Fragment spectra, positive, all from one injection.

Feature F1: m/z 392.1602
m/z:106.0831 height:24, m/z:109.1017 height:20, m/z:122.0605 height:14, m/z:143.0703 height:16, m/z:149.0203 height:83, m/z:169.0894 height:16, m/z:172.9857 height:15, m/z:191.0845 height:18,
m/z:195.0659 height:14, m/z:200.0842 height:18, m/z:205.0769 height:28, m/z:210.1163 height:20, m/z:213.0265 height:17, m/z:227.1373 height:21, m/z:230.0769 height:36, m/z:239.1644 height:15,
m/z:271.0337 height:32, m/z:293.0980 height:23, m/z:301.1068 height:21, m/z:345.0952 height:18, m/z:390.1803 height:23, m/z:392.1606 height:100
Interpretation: Small ions: 122.0605 C7H8NO+, 109.1017 C8H13+. Formula: undetermined. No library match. Observed at 1.9 min.

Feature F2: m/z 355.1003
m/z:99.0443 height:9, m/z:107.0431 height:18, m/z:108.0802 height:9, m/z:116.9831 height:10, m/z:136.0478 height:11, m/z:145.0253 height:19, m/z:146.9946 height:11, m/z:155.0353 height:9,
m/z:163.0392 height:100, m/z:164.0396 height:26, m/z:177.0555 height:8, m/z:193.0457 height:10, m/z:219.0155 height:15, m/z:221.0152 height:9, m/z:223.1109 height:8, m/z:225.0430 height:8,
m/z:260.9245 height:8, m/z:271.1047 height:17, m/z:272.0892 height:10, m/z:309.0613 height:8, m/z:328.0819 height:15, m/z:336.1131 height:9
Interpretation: The ion is C16H19O9+. A better scan would help confirm this. Observed at 2.0 min.

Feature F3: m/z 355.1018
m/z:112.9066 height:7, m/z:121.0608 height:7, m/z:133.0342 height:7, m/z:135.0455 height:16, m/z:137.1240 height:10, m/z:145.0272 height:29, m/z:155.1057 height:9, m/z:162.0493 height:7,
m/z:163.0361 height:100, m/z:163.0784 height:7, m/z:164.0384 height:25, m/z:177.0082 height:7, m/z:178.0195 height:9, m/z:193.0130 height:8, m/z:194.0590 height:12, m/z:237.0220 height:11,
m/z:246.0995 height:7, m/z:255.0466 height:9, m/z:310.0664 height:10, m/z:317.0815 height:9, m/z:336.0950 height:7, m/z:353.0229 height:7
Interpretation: Ion C16H19O9+, likely [M+H]+ of C16H18O9; structure open. Some main peaks are unassigned, so the spectrum may be mixed. Observed at 2.1 min.

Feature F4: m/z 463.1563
m/z:125.0474 height:3, m/z:125.0963 height:3, m/z:156.0654 height:4, m/z:165.0482 height:3, m/z:166.0545 height:4, m/z:191.0249 height:4, m/z:205.0475 height:100 ann:C9H10NaO4+, m/z:206.0497 height:7,
m/z:207.0583 height:3, m/z:221.0387 height:3, m/z:223.0618 height:5, m/z:233.0928 height:4, m/z:236.0599 height:3, m/z:265.1572 height:3, m/z:266.0761 height:11 ann:C11H15NaO6+•, m/z:309.1054 height:3,
m/z:356.1252 height:4, m/z:463.1538 height:60 ann:C21H28NaO10+ (precursor)
Interpretation: Ion C21H28NaO10+, likely [M+Na]+ of C21H28O10; structure open. A better scan would help confirm this. Observed at 2.2 min.
Structure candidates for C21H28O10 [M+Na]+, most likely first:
- COc1cc(C(O)C(CO)Oc2c(OC)cc(C(O)C(O)CO)cc2OC)ccc1O: 0.32
- none of these: 0.68

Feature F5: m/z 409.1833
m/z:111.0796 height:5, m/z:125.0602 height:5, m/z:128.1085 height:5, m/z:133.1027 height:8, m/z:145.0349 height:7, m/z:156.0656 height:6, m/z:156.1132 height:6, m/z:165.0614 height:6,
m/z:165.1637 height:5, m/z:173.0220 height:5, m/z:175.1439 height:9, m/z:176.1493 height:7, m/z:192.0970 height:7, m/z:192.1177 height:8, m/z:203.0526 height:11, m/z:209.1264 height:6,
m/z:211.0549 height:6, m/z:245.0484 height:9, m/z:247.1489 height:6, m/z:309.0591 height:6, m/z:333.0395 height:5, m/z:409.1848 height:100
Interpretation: Ion formula probably C19H30NaO8+. A better scan would help confirm this. Observed at 2.3 min.

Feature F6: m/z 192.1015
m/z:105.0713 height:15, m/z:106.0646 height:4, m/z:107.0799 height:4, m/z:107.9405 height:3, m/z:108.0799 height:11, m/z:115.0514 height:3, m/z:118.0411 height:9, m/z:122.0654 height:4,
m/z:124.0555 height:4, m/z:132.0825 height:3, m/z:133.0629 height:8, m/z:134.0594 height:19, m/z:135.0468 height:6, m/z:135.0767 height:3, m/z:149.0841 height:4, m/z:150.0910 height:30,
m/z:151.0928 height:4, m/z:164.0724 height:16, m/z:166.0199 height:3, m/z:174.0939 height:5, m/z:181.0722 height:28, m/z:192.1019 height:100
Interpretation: The ion is C11H14NO2+. A better scan would help confirm this. Observed at 2.3 min.

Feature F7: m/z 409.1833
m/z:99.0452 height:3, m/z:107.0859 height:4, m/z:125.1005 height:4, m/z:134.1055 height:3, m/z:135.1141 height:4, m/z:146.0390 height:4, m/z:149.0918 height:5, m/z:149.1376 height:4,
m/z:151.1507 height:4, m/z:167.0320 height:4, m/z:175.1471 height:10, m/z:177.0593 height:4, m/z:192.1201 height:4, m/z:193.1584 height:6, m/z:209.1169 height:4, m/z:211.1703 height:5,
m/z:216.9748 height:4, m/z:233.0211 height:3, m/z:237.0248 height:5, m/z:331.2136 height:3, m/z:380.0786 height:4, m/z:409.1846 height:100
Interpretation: Ion formula probably C19H30NaO8+. Observed at 2.3 min.

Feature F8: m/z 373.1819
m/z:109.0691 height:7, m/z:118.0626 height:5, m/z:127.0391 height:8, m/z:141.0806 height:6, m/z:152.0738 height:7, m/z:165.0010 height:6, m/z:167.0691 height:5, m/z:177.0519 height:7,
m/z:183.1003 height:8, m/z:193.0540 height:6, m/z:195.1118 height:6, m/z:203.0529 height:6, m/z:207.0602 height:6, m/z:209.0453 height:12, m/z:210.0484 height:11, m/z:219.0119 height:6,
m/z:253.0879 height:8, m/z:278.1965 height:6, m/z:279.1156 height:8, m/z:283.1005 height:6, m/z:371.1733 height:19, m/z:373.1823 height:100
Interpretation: Small ions: 127.0391 C6H7O3+. Formula: undetermined. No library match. Observed at 2.4 min.

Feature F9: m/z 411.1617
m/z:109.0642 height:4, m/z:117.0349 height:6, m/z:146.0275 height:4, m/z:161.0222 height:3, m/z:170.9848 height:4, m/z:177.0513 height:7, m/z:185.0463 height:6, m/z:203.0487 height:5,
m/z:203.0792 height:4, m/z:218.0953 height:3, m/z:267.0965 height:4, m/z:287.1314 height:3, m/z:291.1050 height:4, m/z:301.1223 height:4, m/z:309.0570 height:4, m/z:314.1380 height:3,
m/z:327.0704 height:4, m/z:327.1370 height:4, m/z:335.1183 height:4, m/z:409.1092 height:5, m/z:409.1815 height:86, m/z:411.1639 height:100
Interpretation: Ion formula probably C18H28NaO9+. Another ion of the same compound would help confirm this. Observed at 2.4 min.

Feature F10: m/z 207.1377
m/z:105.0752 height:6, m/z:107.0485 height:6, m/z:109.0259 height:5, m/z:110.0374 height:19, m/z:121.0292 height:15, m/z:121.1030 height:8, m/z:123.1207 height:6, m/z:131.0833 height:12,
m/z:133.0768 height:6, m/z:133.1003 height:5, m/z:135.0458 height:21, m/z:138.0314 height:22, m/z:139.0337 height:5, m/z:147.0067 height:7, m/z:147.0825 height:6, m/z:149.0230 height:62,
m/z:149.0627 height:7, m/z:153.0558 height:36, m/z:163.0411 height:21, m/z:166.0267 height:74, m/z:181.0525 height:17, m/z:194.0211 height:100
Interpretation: Ion formula probably C13H19O2+. A better scan would help confirm this. Some main peaks are unassigned, so the spectrum may be mixed. Observed at 2.4 min.

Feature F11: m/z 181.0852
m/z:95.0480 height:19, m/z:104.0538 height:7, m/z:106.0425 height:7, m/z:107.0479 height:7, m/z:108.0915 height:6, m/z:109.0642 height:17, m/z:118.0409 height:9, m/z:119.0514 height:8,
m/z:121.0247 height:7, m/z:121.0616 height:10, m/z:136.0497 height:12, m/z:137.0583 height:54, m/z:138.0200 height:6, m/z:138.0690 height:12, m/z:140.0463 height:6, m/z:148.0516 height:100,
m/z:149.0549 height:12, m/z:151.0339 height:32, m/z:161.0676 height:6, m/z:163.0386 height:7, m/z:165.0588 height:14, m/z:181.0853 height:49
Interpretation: Ion C10H13O3+, likely [M+H]+ of C10H12O3; structure open. Observed at 2.5 min.

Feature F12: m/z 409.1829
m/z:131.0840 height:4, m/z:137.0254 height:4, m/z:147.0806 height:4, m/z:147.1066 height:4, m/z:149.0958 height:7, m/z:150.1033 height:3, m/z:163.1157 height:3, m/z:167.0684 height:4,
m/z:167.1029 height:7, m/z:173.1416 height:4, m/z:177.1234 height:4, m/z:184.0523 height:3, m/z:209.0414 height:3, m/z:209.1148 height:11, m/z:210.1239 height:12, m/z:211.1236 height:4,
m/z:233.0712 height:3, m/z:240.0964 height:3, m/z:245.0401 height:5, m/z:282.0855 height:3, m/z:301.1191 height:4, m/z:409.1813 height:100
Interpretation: Ion formula probably C19H30NaO8+. A better scan would help confirm this. Observed at 2.6 min.

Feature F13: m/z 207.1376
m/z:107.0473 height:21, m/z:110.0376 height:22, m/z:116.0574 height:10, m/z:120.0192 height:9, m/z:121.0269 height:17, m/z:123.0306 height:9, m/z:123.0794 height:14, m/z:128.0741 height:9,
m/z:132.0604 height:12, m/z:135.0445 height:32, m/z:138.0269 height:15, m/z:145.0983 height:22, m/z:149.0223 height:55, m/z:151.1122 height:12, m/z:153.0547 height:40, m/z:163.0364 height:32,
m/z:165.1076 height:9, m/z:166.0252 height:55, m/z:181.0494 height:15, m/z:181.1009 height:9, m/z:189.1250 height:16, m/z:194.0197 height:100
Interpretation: Ion formula probably C13H19O2+. Some main peaks are unassigned, so the spectrum may be mixed. Observed at 2.6 min.

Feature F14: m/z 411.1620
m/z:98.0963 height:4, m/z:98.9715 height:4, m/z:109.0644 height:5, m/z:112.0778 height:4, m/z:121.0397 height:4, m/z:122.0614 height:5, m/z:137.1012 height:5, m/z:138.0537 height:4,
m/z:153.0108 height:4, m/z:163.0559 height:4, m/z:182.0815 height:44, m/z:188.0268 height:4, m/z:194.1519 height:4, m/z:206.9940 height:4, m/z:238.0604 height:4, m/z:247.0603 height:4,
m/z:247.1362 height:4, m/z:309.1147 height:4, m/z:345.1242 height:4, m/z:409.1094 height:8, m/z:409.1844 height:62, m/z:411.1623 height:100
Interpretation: Small ions: 98.0963 C6H12N+. Formula: undetermined. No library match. Observed at 2.6 min.

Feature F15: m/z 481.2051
m/z:97.0249 height:5 ann:C3H6NaO2+, m/z:103.0549 height:4 ann:C8H7+, m/z:133.1005 height:6 ann:C10H13+, m/z:147.1147 height:6, m/z:167.0381 height:5, m/z:192.1166 height:4, m/z:225.0967 height:5 ann:C8H17O7+, m/z:233.1494 height:8 ann:C13H22NaO2+,
m/z:261.1441 height:4 ann:C14H22NaO3+, m/z:265.0908 height:4 ann:C10H17O8+, m/z:272.0719 height:5, m/z:287.0520 height:6, m/z:337.1232 height:4 ann:C15H22NaO7+ loss of C7H12O3, m/z:377.1923 height:9 ann:C19H30NaO6+ loss of C3H4O4, m/z:395.2024 height:33 ann:C19H32NaO7+ loss of C3H2O3, m/z:396.2064 height:7,
m/z:419.1992 height:7, m/z:420.2031 height:5, m/z:437.2140 height:100 ann:C21H34NaO8+ loss of CO2, m/z:438.2182 height:14, m/z:465.2839 height:4, m/z:481.2044 height:71 ann:C22H34NaO10+ (precursor)
Interpretation: Ion C22H34NaO10+, likely [M+Na]+ of C22H34O10; structure open. A better scan would help confirm this. Observed at 3.6 min.

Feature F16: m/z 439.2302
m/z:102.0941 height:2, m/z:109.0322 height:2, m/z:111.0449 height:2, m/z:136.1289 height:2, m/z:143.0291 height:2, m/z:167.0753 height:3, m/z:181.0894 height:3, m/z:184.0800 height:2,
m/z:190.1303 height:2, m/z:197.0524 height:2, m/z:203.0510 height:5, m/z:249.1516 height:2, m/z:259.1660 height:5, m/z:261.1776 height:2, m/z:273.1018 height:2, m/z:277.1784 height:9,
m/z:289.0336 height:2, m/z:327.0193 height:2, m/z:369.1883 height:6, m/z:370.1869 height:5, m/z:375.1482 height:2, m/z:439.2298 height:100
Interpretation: Precursor loses C6H10O5 to 277.1784, C6H12O6 to 259.1660. Small ions: 111.0449 C6H7O2+. Formula: undetermined. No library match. Observed at 3.7 min.

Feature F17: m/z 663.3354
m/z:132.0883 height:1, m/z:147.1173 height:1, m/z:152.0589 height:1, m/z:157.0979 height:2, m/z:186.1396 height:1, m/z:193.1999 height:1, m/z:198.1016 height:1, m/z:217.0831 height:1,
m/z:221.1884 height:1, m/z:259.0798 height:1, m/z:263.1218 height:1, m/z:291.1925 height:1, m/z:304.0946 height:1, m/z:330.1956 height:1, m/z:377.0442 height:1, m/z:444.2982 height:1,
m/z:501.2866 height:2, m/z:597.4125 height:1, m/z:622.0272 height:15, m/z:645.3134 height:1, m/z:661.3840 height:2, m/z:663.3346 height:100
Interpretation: Small ions: 147.1173 C11H15+. Formula: undetermined. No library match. Observed at 4.7 min.

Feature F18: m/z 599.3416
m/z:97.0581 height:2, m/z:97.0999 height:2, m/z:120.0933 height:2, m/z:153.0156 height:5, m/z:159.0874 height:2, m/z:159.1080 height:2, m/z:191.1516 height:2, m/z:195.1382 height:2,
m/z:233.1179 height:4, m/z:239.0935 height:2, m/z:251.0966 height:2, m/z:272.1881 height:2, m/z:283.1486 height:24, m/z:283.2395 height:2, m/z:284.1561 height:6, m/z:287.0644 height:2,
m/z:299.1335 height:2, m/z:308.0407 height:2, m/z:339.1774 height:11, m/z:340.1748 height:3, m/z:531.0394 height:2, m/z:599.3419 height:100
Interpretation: Formula: undetermined. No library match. Observed at 4.8 min.

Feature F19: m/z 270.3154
m/z:156.1768 height:3, m/z:158.0487 height:1, m/z:158.1893 height:33 ann:C10H24N+ loss of C8H16, m/z:159.1958 height:3, m/z:226.2500 height:1, m/z:270.3145 height:100 ann:C18H40N+ (precursor)
Interpretation: The ion is C18H40N+. A better scan would help confirm this. Observed at 5.8 min.

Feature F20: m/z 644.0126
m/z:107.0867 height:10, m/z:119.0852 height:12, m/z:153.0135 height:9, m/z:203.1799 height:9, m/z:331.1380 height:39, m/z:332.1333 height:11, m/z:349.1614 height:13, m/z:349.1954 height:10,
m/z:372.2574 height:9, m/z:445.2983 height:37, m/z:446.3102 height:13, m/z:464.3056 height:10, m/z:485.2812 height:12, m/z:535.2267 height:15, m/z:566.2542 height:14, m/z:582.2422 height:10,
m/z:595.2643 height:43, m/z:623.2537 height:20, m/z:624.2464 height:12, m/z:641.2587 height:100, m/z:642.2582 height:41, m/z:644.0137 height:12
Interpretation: Small ions: 119.0852 C9H11+. Formula: undetermined. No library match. Observed at 5.8 min.

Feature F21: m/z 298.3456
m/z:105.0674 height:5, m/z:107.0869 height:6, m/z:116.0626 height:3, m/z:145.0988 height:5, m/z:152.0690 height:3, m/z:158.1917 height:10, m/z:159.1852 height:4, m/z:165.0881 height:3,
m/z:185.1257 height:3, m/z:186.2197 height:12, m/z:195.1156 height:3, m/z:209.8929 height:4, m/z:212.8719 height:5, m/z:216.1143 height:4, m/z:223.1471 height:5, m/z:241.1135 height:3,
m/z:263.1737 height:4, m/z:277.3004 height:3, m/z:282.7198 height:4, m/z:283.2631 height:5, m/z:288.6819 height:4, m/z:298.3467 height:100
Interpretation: Ion formula probably C20H44N+. Observed at 6.3 min.

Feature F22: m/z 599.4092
m/z:131.0865 height:14, m/z:133.1001 height:21 ann:C10H13+, m/z:135.1161 height:15 ann:C10H15+, m/z:145.0993 height:18, m/z:151.0759 height:18 ann:C9H11O2+, m/z:157.0984 height:19, m/z:159.1159 height:26 ann:C12H15+, m/z:163.1146 height:18,
m/z:165.0902 height:50 ann:C10H13O2+, m/z:175.1137 height:14, m/z:181.1211 height:17 ann:C11H17O2+, m/z:187.1536 height:16, m/z:197.1303 height:16, m/z:203.1421 height:55 ann:C14H19O+, m/z:207.1341 height:15, m/z:221.1546 height:100 ann:C14H21O2+,
m/z:222.1592 height:25, m/z:247.1572 height:18, m/z:251.1916 height:15, m/z:281.1884 height:15 ann:C20H25O+, m/z:312.2072 height:18 ann:C21H28O2+•, m/z:599.4045 height:40 ann:C40H55O4+ (precursor)
Interpretation: Ion formula probably C40H55O4+. Likely class: Prenol lipids. A better scan would help confirm this. Observed at 6.4 min.

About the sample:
Organism or sample type: Acer (maple)
Mass spectrometer: maXis
Method: maXis Q-TOF, C18, positive ESI
Material: maple leaves
Extract: DCM:MeOH 2:1
Project: 3DAtta texana fungus garden
